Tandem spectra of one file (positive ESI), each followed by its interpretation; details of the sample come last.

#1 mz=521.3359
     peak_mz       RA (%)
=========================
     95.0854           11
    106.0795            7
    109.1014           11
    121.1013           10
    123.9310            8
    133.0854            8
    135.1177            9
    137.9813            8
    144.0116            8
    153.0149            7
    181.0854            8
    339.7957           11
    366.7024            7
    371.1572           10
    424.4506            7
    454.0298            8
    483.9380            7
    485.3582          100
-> Precursor loses HCl to 485.3582. Small ions: 135.1177 C10H15+, 121.1013 C9H13+, 109.1014 C8H13+, 95.0854 C7H11+. No formula scored well. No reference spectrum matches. Retention time: 3.4 min.

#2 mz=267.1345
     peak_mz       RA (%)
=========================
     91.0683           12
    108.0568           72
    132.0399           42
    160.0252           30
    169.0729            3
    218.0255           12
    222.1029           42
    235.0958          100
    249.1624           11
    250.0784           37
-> Ion formula C13H19N2O4+; adduct and structure open. A better scan would help confirm this. Some main peaks are unassigned, so the spectrum may be mixed. Retention time: 2.9 min.

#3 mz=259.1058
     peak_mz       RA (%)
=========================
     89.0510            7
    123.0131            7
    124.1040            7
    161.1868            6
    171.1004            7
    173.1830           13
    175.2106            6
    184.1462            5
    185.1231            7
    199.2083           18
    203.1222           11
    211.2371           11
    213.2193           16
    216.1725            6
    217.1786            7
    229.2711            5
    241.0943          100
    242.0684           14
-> Precursor loses H2O to 241.0943. Candidate ion formulas, none certain: C7H20N2O6P+ (23% of fragment height). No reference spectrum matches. Retention time: 2.9 min.

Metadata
Mass spectrometer: LTQ Velos ETD
Run type: pooled QC
Method: LC-MS/MS lipidomics, positive mode
Title: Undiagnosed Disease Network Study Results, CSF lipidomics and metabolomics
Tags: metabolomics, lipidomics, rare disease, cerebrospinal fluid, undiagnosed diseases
